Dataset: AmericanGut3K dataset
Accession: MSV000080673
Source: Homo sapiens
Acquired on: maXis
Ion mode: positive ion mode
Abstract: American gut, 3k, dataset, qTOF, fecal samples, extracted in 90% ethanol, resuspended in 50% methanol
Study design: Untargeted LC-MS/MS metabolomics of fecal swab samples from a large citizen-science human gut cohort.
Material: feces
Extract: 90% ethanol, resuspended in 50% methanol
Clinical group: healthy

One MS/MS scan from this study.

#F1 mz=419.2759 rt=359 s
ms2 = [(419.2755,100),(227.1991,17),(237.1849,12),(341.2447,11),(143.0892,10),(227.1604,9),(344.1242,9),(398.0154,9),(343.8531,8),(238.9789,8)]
Ion formula probably C25H39O5+. This scan alone may not settle the call.
